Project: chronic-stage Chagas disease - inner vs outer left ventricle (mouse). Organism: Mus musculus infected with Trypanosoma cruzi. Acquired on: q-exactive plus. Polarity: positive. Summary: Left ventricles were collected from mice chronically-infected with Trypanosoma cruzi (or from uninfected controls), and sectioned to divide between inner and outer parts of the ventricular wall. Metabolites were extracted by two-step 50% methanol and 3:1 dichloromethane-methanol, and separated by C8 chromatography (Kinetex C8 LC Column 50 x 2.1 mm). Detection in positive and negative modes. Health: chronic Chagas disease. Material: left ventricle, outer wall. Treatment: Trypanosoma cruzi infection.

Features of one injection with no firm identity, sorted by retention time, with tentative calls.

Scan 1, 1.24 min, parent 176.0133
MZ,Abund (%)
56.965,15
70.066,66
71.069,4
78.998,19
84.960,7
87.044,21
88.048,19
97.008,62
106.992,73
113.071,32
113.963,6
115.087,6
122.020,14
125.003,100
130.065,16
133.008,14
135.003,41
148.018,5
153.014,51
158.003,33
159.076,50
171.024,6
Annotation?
Mass differences fit H2O to 158.003, HNCO to 133.008.

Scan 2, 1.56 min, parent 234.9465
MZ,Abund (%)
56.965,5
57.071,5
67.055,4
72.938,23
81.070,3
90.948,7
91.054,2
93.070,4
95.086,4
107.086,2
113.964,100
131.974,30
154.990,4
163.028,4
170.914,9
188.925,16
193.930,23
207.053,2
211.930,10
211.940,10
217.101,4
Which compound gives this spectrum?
Reads as inorganic or metal-containing ion.

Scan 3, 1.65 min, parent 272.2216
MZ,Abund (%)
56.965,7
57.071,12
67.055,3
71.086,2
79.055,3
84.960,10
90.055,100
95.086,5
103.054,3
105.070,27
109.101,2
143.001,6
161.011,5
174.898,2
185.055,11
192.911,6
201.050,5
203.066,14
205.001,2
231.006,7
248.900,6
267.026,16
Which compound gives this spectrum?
C15H30NO3+; most likely C15H29NO3 as [M+H]+. No structure assigned. Class: Carboxylic acids and derivatives.
Annotated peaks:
- m/z 105.070 C8H9+ (C7H21NO3 lost)
- m/z 95.086 C7H11+ (C8H19NO3 lost)
- m/z 90.055 C3H8NO2+ (C12H22O lost)
- m/z 57.071 C4H9+
Chance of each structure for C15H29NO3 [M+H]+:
- 2-(dodecanoylamino)propanoic acid, CCCCCCCCCCCC(=O)NC(C)C(=O)O: 6%
- N-Dodecanoyl-N-methylglycine, CCCCCCCCCCCC(=O)N(C)CC(=O)O: 5%
- not listed: 89%

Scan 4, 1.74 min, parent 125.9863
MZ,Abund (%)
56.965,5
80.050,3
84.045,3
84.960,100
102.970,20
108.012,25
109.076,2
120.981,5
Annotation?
Probably not a sample metabolite as such: calcium adduct ion, CaC3H4NO2+.

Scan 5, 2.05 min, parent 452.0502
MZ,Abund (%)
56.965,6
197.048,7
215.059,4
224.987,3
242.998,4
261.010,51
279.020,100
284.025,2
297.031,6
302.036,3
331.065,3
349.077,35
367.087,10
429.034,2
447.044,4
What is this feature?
Candidate ion formulas, none certain: C15H20NO11P2+, score 0.10.

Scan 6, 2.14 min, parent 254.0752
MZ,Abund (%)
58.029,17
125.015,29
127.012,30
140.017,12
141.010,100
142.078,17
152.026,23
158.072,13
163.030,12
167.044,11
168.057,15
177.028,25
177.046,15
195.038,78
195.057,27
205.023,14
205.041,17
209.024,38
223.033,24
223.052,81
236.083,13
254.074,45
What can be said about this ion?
Mass differences fit CH5N to 223.033. By mass alone: 58.029 C2H4NO+.

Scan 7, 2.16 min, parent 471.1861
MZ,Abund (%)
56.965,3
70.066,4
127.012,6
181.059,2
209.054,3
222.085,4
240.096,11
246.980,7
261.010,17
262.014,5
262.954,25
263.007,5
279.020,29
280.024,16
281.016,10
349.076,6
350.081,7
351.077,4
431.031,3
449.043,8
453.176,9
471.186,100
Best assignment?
Mass differences fit H2O to 453.176. By mass alone: 70.066 C4H8N+.

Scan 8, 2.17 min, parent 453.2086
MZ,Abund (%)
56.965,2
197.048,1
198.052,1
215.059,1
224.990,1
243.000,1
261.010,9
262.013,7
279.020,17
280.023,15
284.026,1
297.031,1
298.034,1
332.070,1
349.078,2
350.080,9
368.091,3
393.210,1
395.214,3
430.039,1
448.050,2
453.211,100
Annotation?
Composition C18H38KO10+; not identified further. This ion alone may not settle the call.

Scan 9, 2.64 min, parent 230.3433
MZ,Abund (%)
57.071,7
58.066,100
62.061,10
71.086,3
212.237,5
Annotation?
Not annotated.

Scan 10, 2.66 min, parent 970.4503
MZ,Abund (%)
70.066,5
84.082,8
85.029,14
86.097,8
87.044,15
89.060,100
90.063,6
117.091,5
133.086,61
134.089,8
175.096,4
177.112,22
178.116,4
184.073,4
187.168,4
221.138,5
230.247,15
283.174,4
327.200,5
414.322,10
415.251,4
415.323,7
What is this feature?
By mass alone: 89.060 C4H9O2+, 87.044 C4H7O2+, 86.097 C5H12N+, 85.029 C4H5O2+, 84.082 C5H10N+, 70.066 C4H8N+.

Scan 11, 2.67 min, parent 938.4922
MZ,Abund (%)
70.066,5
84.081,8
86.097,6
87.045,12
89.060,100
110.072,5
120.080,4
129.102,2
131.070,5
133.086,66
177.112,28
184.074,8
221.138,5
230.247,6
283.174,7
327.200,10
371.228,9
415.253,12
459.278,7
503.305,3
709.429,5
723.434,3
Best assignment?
By mass alone: 89.060 C4H9O2+, 87.045 C4H7O2+, 86.097 C5H12N+, 84.081 C5H10N+, 70.066 C4H8N+.

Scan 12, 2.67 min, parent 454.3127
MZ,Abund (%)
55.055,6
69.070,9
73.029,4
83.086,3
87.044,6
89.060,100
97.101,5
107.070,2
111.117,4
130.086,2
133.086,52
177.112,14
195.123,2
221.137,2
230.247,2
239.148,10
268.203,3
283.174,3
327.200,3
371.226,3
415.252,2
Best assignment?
By mass alone: 97.101 C7H13+, 89.060 C4H9O2+, 87.044 C4H7O2+, 69.070 C5H9+, 55.055 C4H7+.

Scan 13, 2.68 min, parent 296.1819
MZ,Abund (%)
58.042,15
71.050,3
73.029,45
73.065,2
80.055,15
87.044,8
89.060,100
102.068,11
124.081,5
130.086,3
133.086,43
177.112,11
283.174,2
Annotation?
By mass alone: 89.060 C4H9O2+, 87.044 C4H7O2+, 73.029 C3H5O2+.

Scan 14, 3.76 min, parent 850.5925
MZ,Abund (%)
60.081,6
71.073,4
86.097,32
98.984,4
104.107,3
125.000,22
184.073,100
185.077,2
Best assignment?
A weak lead: PC 40:6;O, C48H84NO9P, [M+H]+.
Annotated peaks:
- m/z 184.073 C5H15NO4P+
- m/z 125.000 C2H6O4P+
- m/z 86.097 C5H12N+
- m/z 60.081 C3H10N+

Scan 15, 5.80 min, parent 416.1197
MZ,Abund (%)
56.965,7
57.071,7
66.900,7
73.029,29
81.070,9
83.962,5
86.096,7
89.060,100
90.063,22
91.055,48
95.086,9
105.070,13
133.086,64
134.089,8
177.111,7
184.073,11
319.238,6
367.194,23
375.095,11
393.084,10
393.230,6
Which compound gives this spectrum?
By mass alone: 105.070 C8H9+, 95.086 C7H11+, 91.055 C7H7+, 89.060 C4H9O2+, 86.096 C5H12N+, 81.070 C6H9+, 73.029 C3H5O2+, 57.071 C4H9+.
